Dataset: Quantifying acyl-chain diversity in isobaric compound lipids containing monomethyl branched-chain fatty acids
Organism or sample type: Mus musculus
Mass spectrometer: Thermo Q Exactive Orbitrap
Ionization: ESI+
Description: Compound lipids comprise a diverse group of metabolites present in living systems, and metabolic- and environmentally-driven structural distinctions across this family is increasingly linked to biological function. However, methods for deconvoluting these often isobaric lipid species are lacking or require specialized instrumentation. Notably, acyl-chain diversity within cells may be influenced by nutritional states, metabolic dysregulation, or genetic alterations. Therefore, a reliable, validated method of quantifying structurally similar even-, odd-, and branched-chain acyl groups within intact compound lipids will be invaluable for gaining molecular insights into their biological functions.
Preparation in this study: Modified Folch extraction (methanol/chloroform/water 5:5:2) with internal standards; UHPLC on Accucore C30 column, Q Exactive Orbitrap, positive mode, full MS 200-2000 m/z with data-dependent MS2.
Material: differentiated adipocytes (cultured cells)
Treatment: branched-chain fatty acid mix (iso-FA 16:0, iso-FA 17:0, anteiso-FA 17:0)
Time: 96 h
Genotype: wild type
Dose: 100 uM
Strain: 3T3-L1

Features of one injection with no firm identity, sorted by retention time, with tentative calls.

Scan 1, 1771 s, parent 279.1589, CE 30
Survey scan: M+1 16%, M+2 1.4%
strong (>30%): 149.0226 [C8H5O3+]
medium (5-30%): 57.0700 [C4H9+] 71.0854 [C5H11+]
weak (<5%): 167.0332 [C8H7O4+]
Call: Tentatively MEHP, CCCCC(CC)COC(=O)c1ccccc1C(=O)O (C16H22O4, [M+H]+). Likely class: Benzene and substituted derivatives. Estimated probability 0.67.
Ranked candidates for C16H22O4 [M+H]+: MEHP, CCCCC(CC)COC(=O)c1ccccc1C(=O)O: 67%; Octyl hydrogen phthalate, CCCCCCCCOC(=O)c1ccccc1C(=O)O: 4%; not listed: 29%

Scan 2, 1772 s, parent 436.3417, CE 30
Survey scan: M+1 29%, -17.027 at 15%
strong (>30%): 149.0233 [C8H5O3+]
medium (5-30%): 57.0701 [C4H9+] 71.0854 [C5H11+] 167.0339 [C8H7O4+]
weak (<5%): 92.0091 113.1322
Call: Ion C26H46NO4+, likely [M+NH4]+ of C26H42O4; structure open. Likely class: Benzene and substituted derivatives. Estimated probability 0.93.
Ranked candidates for C26H42O4 [M+NH4]+: Dinonyl phthalate, CCCCCCCCCOC(=O)c1ccccc1C(=O)OCCCCCCCCC: 11%; Octyl decyl phthalate, CCCCCCCCCCOC(=O)c1ccccc1C(=O)OCCCCCCCC: 5%; 1-O-heptyl 2-O-undecyl benzene-1,2-dicarboxylate, CCCCCCCCCCCOC(=O)c1ccccc1C(=O)OCCCCCCC: 4%; bis(2-ethylheptyl) benzene-1,2-dicarboxylate, CCCCCC(CC)COC(=O)c1ccccc1C(=O)OCC(CC)CCCCC: 3%; not listed: 77%

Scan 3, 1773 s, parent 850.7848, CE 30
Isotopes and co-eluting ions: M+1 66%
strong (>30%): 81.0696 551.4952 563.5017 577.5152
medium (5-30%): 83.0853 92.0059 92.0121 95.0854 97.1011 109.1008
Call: The ion is C53H104NO6+.

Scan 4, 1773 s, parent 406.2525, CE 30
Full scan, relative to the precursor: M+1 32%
strong (>30%): 406.2503 [precursor]
weak (<5%): 91.0538 [C7H7+] 119.0849 [C9H11+] 196.1109 [C14H14N+] 391.2256
Call: Tentatively diAMS, CC(C)(c1ccccc1)c1ccc(Nc2ccc(C(C)(C)c3ccccc3)cc2)cc1 (C30H31N, [M+H]+). Likely class: Benzene and substituted derivatives. Estimated probability 0.68.
Ranked candidates for C30H31N [M+H]+: diAMS, CC(C)(c1ccccc1)c1ccc(Nc2ccc(C(C)(C)c3ccccc3)cc2)cc1: 68%; not listed: 32%

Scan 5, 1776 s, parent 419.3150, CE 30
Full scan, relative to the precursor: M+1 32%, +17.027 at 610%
strong (>30%): 57.0700 [C4H9+] 71.0855 [C5H11+] 85.1010 [C6H13+] 149.0229 [C8H5O3+]
medium (5-30%): 92.0117 129.8658 234.9632
Call: Ion C26H43O4+, likely [M+H]+ of C26H42O4; structure open. Likely class: Benzene and substituted derivatives. Estimated probability 0.98.
Ranked candidates for C26H42O4 [M+H]+: Diisononyl phthalate, CC(C)CCCCCCOC(=O)c1ccccc1C(=O)OCCCCCCC(C)C: 30%; Bis(3,5,5-trimethylhexyl) phthalate, CC(CCOC(=O)c1ccccc1C(=O)OCCC(C)CC(C)(C)C)CC(C)(C)C: 5%; bis(2,4-dimethylheptyl) benzene-1,2-dicarboxylate, CCCC(C)CC(C)COC(=O)c1ccccc1C(=O)OCC(C)CC(C)CCC: 3%; not listed: 62%

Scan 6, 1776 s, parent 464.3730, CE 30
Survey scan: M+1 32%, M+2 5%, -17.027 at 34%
strong (>30%): 74.0962 [C4H12N+]
weak (<5%): 57.0700 149.0230
Call: Ion formula probably C28H50NO4+. Estimated probability 0.78.

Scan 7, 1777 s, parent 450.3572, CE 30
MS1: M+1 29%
strong (>30%): 60.0808 [C3H10N+]
medium (5-30%): 149.0230 [C8H5O3+]
weak (<5%): 92.0067 92.0127
Call: The ion is C27H48NO4+. This scan alone may not settle the call. Estimated probability 0.95.

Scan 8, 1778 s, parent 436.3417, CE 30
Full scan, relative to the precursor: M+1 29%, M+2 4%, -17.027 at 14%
strong (>30%): 149.0233 [C8H5O3+]
medium (5-30%): 57.0699 [C4H9+] 71.0855 [C5H11+] 167.0335 [C8H7O4+]
Call: Ion C26H46NO4+, likely [M+NH4]+ of C26H42O4; structure open. Estimated probability 0.92.
Ranked candidates for C26H42O4 [M+NH4]+: Dinonyl phthalate, CCCCCCCCCOC(=O)c1ccccc1C(=O)OCCCCCCCCC: 11%; Octyl decyl phthalate, CCCCCCCCCCOC(=O)c1ccccc1C(=O)OCCCCCCCC: 5%; 1-O-heptyl 2-O-undecyl benzene-1,2-dicarboxylate, CCCCCCCCCCCOC(=O)c1ccccc1C(=O)OCCCCCCC: 4%; bis(2-ethylheptyl) benzene-1,2-dicarboxylate, CCCCCC(CC)COC(=O)c1ccccc1C(=O)OCC(CC)CCCCC: 3%; not listed: 77%

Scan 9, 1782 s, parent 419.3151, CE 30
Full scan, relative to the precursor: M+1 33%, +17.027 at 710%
strong (>30%): 57.0700 [C4H9+] 71.0855 [C5H11+] 85.1012 [C6H13+] 149.0227 [C8H5O3+]
medium (5-30%): 92.0058 92.0109 109.8452 142.8794 227.1713 294.3030
Call: Ion C26H43O4+, likely [M+H]+ of C26H42O4; structure open. Likely class: Benzene and substituted derivatives. Estimated probability 0.96.
Ranked candidates for C26H42O4 [M+H]+: Diisononyl phthalate, CC(C)CCCCCCOC(=O)c1ccccc1C(=O)OCCCCCCC(C)C: 30%; Bis(3,5,5-trimethylhexyl) phthalate, CC(CCOC(=O)c1ccccc1C(=O)OCCC(C)CC(C)(C)C)CC(C)(C)C: 5%; bis(2,4-dimethylheptyl) benzene-1,2-dicarboxylate, CCCC(C)CC(C)COC(=O)c1ccccc1C(=O)OCC(C)CC(C)CCC: 3%; not listed: 62%

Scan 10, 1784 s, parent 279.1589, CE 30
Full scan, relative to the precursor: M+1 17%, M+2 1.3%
strong (>30%): 149.0226 [C8H5O3+]
medium (5-30%): 71.0854 [C5H11+]
weak (<5%): 57.0700 [C4H9+] 167.0331
Call: Tentatively MEHP, CCCCC(CC)COC(=O)c1ccccc1C(=O)O (C16H22O4, [M+H]+). Likely class: Benzene and substituted derivatives. Estimated probability 0.66.
Ranked candidates for C16H22O4 [M+H]+: MEHP, CCCCC(CC)COC(=O)c1ccccc1C(=O)O: 66%; Octyl hydrogen phthalate, CCCCCCCCOC(=O)c1ccccc1C(=O)O: 4%; not listed: 30%

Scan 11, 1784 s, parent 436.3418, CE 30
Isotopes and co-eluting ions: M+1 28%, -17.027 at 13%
strong (>30%): 149.0231 [C8H5O3+]
medium (5-30%): 57.0700 [C4H9+] 71.0855 [C5H11+] 167.0334 [C8H7O4+]
weak (<5%): 92.0085
Call: Ion C26H46NO4+, likely [M+NH4]+ of C26H42O4; structure open. Likely class: Benzene and substituted derivatives. Estimated probability 0.93.
Ranked candidates for C26H42O4 [M+NH4]+: Dinonyl phthalate, CCCCCCCCCOC(=O)c1ccccc1C(=O)OCCCCCCCCC: 11%; Octyl decyl phthalate, CCCCCCCCCCOC(=O)c1ccccc1C(=O)OCCCCCCCC: 5%; 1-O-heptyl 2-O-undecyl benzene-1,2-dicarboxylate, CCCCCCCCCCCOC(=O)c1ccccc1C(=O)OCCCCCCC: 4%; bis(2-ethylheptyl) benzene-1,2-dicarboxylate, CCCCCC(CC)COC(=O)c1ccccc1C(=O)OCC(CC)CCCCC: 3%; not listed: 77%

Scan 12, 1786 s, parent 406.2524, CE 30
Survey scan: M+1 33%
strong (>30%): 406.2503 [precursor]
weak (<5%): 91.0541 [C7H7+] 119.0847 [C9H11+ from *C(C)(C)c1ccccc1] 196.1119 [C14H14N+] 391.2281 [C29H29N+•]
Call: [M+H]+ of C30H31N, probably diAMS, CC(C)(c1ccccc1)c1ccc(Nc2ccc(C(C)(C)c3ccccc3)cc2)cc1. Likely class: Benzene and substituted derivatives. Estimated probability 0.85.
Ranked candidates for C30H31N [M+H]+: diAMS, CC(C)(c1ccccc1)c1ccc(Nc2ccc(C(C)(C)c3ccccc3)cc2)cc1: 85%; not listed: 15%

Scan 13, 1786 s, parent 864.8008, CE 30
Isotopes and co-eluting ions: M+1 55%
strong (>30%): 92.0103 95.0854 [C7H11+]
medium (5-30%): 60.0071 88.1126 92.0761 253.0814 529.3400 704.0201
Call: Ion formula probably C54H106NO6+. Estimated probability 0.87.

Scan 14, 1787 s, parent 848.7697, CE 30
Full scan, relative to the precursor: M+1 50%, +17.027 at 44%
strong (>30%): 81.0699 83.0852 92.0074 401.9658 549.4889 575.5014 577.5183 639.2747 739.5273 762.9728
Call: The ion is C53H102NO6+.

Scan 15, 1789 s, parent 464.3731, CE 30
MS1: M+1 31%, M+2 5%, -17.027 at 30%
strong (>30%): 74.0962 [C4H12N+]
weak (<5%): 57.0700 149.0229
Call: Ion formula probably C28H50NO4+. Estimated probability 0.78.

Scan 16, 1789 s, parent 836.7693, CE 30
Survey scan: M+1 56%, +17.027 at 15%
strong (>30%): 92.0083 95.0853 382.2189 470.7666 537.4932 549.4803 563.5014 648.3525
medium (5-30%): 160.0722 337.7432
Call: Ion formula probably C52H102NO6+.

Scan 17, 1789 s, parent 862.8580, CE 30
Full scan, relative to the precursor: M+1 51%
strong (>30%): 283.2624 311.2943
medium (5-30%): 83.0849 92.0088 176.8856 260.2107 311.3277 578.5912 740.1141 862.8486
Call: Low-mass fragments fit 83.0849 C6H11+. Formula: undetermined. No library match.

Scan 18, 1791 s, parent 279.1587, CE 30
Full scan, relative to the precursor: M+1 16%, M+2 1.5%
strong (>30%): 149.0226 [C8H5O3+]
medium (5-30%): 57.0700 [C4H9+] 71.0854 [C5H11+]
weak (<5%): 167.0330
Call: Tentatively MEHP, CCCCC(CC)COC(=O)c1ccccc1C(=O)O (C16H22O4, [M+H]+). Likely class: Benzene and substituted derivatives. Estimated probability 0.67.
Ranked candidates for C16H22O4 [M+H]+: MEHP, CCCCC(CC)COC(=O)c1ccccc1C(=O)O: 67%; Octyl hydrogen phthalate, CCCCCCCCOC(=O)c1ccccc1C(=O)O: 4%; not listed: 29%

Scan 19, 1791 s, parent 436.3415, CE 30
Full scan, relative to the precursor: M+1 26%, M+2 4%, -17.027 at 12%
strong (>30%): 149.0230 [C8H5O3+]
medium (5-30%): 57.0699 [C4H9+] 71.0853 [C5H11+] 167.0332 [C8H7O4+]
Call: Ion C26H46NO4+, likely [M+NH4]+ of C26H42O4; structure open. Estimated probability 0.93.
Ranked candidates for C26H42O4 [M+NH4]+: Dinonyl phthalate, CCCCCCCCCOC(=O)c1ccccc1C(=O)OCCCCCCCCC: 11%; Octyl decyl phthalate, CCCCCCCCCCOC(=O)c1ccccc1C(=O)OCCCCCCCC: 5%; 1-O-heptyl 2-O-undecyl benzene-1,2-dicarboxylate, CCCCCCCCCCCOC(=O)c1ccccc1C(=O)OCCCCCCC: 4%; bis(2-ethylheptyl) benzene-1,2-dicarboxylate, CCCCCC(CC)COC(=O)c1ccccc1C(=O)OCC(CC)CCCCC: 3%; not listed: 77%

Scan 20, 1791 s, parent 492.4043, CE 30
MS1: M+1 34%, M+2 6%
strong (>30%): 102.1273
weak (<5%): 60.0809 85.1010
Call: Ion formula probably C30H54NO4+. Estimated probability 0.81.

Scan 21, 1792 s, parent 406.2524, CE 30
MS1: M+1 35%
strong (>30%): 406.2502 [precursor]
weak (<5%): 91.0538 [C7H7+] 119.0852 [C9H11+ from *C(C)(C)c1ccccc1] 196.1111 [C14H14N+] 391.2252
Call: [M+H]+ of C30H31N, probably diAMS, CC(C)(c1ccccc1)c1ccc(Nc2ccc(C(C)(C)c3ccccc3)cc2)cc1. Likely class: Benzene and substituted derivatives. Estimated probability 0.85.
Ranked candidates for C30H31N [M+H]+: diAMS, CC(C)(c1ccccc1)c1ccc(Nc2ccc(C(C)(C)c3ccccc3)cc2)cc1: 85%; not listed: 15%

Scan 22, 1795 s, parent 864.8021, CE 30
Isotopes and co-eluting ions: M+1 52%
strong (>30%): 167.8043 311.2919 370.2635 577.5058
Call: The ion is C54H106NO6+. This scan alone may not settle the call.

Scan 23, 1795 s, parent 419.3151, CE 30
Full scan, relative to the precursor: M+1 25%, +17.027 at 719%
strong (>30%): 57.0699 [C4H9+] 71.0854 [C5H11+] 85.1009 [C6H13+] 149.0231 [C8H5O3+]
medium (5-30%): 65.9985 85.9267 92.0085
weak (<5%): 85.9329
Call: Ion C26H43O4+, likely [M+H]+ of C26H42O4; structure open. Likely class: Benzene and substituted derivatives. Estimated probability 0.97.
Ranked candidates for C26H42O4 [M+H]+: Diisononyl phthalate, CC(C)CCCCCCOC(=O)c1ccccc1C(=O)OCCCCCCC(C)C: 30%; Bis(3,5,5-trimethylhexyl) phthalate, CC(CCOC(=O)c1ccccc1C(=O)OCCC(C)CC(C)(C)C)CC(C)(C)C: 5%; bis(2,4-dimethylheptyl) benzene-1,2-dicarboxylate, CCCC(C)CC(C)COC(=O)c1ccccc1C(=O)OCC(C)CC(C)CCC: 3%; not listed: 62%

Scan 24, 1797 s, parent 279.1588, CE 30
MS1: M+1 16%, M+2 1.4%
strong (>30%): 149.0226 [C8H5O3+]
medium (5-30%): 71.0854 [C5H11+]
weak (<5%): 57.0700 [C4H9+] 167.0331 [C8H7O4+]
Call: Tentatively MEHP, CCCCC(CC)COC(=O)c1ccccc1C(=O)O (C16H22O4, [M+H]+). Likely class: Benzene and substituted derivatives. Estimated probability 0.67.
Ranked candidates for C16H22O4 [M+H]+: MEHP, CCCCC(CC)COC(=O)c1ccccc1C(=O)O: 67%; Octyl hydrogen phthalate, CCCCCCCCOC(=O)c1ccccc1C(=O)O: 4%; not listed: 29%

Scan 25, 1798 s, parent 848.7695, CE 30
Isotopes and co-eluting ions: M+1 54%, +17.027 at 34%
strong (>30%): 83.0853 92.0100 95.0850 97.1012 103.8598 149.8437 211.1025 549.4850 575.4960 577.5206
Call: The ion is C53H102NO6+.

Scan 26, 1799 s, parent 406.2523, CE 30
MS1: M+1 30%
strong (>30%): 406.2503 [precursor]
weak (<5%): 91.0541 [C7H7+] 92.0059 92.0121 119.0851 [C9H11+] 196.1115 [C14H14N+] 391.2250
Call: Tentatively diAMS, CC(C)(c1ccccc1)c1ccc(Nc2ccc(C(C)(C)c3ccccc3)cc2)cc1 (C30H31N, [M+H]+). Likely class: Benzene and substituted derivatives. Estimated probability 0.68.
Ranked candidates for C30H31N [M+H]+: diAMS, CC(C)(c1ccccc1)c1ccc(Nc2ccc(C(C)(C)c3ccccc3)cc2)cc1: 68%; not listed: 32%

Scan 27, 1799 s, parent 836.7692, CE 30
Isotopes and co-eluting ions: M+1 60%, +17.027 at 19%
strong (>30%): 71.0851 [C5H11+] 83.0853 [C6H11+] 95.0854 [C7H11+] 97.1007 [C7H13+] 109.1011 [C8H13+] 247.9252 374.8922 549.4853 [C35H65O4+] 563.4980 565.5159 [C36H69O4+]
Call: The ion is C52H102NO6+. Likely class: Glycerolipids. Estimated probability 0.99.

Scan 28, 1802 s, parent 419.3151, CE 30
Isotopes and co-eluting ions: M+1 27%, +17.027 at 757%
strong (>30%): 57.0699 [C4H9+] 71.0853 [C5H11+] 85.1006 [C6H13+] 149.0229 [C8H5O3+]
medium (5-30%): 71.9398 109.9363 199.8640 241.1576 266.7339 275.9996
Call: Ion C26H43O4+, likely [M+H]+ of C26H42O4; structure open. Estimated probability 0.97.
Ranked candidates for C26H42O4 [M+H]+: Diisononyl phthalate, CC(C)CCCCCCOC(=O)c1ccccc1C(=O)OCCCCCCC(C)C: 30%; Bis(3,5,5-trimethylhexyl) phthalate, CC(CCOC(=O)c1ccccc1C(=O)OCCC(C)CC(C)(C)C)CC(C)(C)C: 5%; bis(2,4-dimethylheptyl) benzene-1,2-dicarboxylate, CCCC(C)CC(C)COC(=O)c1ccccc1C(=O)OCC(C)CC(C)CCC: 3%; not listed: 62%

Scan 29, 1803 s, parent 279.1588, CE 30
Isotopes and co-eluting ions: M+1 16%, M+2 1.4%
strong (>30%): 149.0226 [C8H5O3+]
medium (5-30%): 57.0700 [C4H9+] 71.0854 [C5H11+]
weak (<5%): 167.0332
Call: Tentatively MEHP, CCCCC(CC)COC(=O)c1ccccc1C(=O)O (C16H22O4, [M+H]+). Likely class: Benzene and substituted derivatives. Estimated probability 0.66.
Ranked candidates for C16H22O4 [M+H]+: MEHP, CCCCC(CC)COC(=O)c1ccccc1C(=O)O: 66%; Octyl hydrogen phthalate, CCCCCCCCOC(=O)c1ccccc1C(=O)O: 4%; not listed: 30%

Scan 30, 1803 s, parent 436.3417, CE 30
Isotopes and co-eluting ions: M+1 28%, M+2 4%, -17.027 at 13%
strong (>30%): 149.0231 [C8H5O3+]
medium (5-30%): 57.0699 [C4H9+] 71.0854 [C5H11+] 167.0332 [C8H7O4+]
Call: Ion C26H46NO4+, likely [M+NH4]+ of C26H42O4; structure open. Likely class: Benzene and substituted derivatives. Estimated probability 0.93.
Ranked candidates for C26H42O4 [M+NH4]+: Dinonyl phthalate, CCCCCCCCCOC(=O)c1ccccc1C(=O)OCCCCCCCCC: 11%; Octyl decyl phthalate, CCCCCCCCCCOC(=O)c1ccccc1C(=O)OCCCCCCCC: 5%; 1-O-heptyl 2-O-undecyl benzene-1,2-dicarboxylate, CCCCCCCCCCCOC(=O)c1ccccc1C(=O)OCCCCCCC: 4%; bis(2-ethylheptyl) benzene-1,2-dicarboxylate, CCCCCC(CC)COC(=O)c1ccccc1C(=O)OCC(CC)CCCCC: 3%; not listed: 77%

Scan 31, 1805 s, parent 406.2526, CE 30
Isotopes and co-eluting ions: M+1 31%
strong (>30%): 406.2503 [precursor]
weak (<5%): 92.0083 119.0851 [C9H11+] 196.1118 [C14H14N+] 391.2252
Call: Tentatively diAMS, CC(C)(c1ccccc1)c1ccc(Nc2ccc(C(C)(C)c3ccccc3)cc2)cc1 (C30H31N, [M+H]+). Likely class: Benzene and substituted derivatives. Estimated probability 0.68.
Ranked candidates for C30H31N [M+H]+: diAMS, CC(C)(c1ccccc1)c1ccc(Nc2ccc(C(C)(C)c3ccccc3)cc2)cc1: 68%; not listed: 32%

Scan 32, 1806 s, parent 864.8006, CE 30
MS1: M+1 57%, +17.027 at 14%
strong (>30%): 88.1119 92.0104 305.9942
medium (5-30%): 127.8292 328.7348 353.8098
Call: Ion formula probably C54H106NO6+. Estimated probability 0.81.

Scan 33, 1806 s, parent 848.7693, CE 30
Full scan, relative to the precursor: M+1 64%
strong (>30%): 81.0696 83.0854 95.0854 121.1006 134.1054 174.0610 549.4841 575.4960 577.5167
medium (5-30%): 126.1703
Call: The ion is C53H102NO6+.

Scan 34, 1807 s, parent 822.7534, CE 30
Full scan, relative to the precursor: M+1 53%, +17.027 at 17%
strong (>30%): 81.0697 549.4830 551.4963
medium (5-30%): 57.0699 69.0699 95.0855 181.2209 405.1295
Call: The ion is C51H100NO6+. This scan alone may not settle the call.
